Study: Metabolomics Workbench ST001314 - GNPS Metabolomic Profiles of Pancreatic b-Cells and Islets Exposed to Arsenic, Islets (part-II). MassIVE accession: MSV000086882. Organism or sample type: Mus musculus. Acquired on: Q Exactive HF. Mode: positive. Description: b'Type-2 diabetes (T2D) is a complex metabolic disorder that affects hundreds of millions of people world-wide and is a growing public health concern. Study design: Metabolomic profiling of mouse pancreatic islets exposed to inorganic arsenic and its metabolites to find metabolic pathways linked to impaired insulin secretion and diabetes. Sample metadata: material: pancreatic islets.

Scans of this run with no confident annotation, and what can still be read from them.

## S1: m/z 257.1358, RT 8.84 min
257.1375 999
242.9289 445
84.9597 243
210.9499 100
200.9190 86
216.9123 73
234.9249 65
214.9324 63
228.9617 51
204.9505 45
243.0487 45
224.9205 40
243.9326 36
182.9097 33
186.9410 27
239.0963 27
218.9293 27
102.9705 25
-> Reads as inorganic or metal-containing ion.

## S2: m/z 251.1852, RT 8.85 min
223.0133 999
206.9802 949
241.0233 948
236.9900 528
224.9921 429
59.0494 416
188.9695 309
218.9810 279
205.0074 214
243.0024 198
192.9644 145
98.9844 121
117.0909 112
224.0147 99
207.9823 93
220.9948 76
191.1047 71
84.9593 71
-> No confident formula. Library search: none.

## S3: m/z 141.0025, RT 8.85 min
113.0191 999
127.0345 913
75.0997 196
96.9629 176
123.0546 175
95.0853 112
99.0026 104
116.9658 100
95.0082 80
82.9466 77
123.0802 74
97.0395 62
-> No confident formula. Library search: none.

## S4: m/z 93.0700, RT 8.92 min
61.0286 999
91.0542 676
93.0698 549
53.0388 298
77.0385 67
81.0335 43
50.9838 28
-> Best ion formula, uncertain: C7H9+. May be an in-source fragment.

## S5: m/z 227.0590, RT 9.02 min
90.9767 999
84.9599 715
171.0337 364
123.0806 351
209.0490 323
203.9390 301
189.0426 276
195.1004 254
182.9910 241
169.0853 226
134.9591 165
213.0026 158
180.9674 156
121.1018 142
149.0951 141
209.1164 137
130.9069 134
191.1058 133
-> Mass differences fit H2O to 209.0490. No confident formula. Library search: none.

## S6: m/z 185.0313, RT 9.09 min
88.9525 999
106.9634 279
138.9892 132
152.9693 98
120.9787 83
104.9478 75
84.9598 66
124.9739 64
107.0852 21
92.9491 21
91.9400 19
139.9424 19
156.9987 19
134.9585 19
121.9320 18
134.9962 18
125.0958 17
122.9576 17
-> Reads as inorganic or metal-containing ion.

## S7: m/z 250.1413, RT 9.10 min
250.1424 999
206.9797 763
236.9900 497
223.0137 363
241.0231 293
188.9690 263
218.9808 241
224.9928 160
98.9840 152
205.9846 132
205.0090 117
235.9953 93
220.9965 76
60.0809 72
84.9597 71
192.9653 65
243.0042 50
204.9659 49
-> Ion formula C12H21NNaO3+; adduct and structure open. Another ion of the same compound would help confirm this. Some main peaks are unassigned, so the spectrum may be mixed.

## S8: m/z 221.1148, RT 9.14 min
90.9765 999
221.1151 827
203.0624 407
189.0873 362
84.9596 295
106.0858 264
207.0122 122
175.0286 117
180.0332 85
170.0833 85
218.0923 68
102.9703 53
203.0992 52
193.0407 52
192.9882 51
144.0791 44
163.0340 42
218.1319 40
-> Mass differences fit CH4O to 189.0873. No confident formula. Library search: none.

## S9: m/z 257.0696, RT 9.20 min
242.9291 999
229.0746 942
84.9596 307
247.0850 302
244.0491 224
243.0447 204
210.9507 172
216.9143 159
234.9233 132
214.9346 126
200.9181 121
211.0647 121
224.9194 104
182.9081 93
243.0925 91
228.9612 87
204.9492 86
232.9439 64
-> Mass differences fit CO to 229.0746, CH2O2 to 211.0647. No confident formula. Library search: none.

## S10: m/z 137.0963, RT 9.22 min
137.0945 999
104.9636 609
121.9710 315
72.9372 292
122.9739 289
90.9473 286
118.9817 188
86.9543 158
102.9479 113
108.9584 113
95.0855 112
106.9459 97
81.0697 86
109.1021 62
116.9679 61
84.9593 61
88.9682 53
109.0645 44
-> Best ion formula, uncertain: C9H13O+. The call may need more than this one scan.

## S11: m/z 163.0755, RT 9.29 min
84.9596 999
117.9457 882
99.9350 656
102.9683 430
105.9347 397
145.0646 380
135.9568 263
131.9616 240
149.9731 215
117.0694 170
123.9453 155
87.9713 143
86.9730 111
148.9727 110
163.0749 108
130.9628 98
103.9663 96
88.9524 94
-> Reads as inorganic or metal-containing ion.

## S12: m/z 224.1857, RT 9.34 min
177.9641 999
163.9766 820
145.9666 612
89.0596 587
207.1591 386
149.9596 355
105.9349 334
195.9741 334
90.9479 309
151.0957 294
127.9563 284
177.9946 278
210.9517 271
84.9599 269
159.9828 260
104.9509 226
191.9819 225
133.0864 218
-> Ion formula C10H26NO4+; adduct and structure open. Some main peaks are unassigned, so the spectrum may be mixed.

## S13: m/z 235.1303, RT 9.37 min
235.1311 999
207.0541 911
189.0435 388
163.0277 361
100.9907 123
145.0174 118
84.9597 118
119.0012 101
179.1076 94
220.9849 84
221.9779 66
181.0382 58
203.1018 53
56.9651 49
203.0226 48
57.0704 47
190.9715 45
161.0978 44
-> Best ion formula, uncertain: C12H20NaO3+. The call may need more than this one scan. Some main peaks are unassigned, so the spectrum may be mixed.

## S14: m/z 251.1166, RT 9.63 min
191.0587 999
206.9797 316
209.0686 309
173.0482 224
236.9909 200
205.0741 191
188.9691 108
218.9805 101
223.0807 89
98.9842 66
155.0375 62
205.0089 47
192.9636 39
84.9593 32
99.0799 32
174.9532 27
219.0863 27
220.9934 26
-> Mass differences fit C3H6 to 209.0686, C2H6O to 205.0741. No confident formula. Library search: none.

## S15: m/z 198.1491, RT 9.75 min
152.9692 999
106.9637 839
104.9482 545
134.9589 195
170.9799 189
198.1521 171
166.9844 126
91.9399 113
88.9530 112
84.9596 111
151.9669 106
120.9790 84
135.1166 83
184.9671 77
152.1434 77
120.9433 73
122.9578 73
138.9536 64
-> Ion formula C11H20NO2+; adduct and structure open. This scan alone may not settle the call. Some main peaks are unassigned, so the spectrum may be mixed.
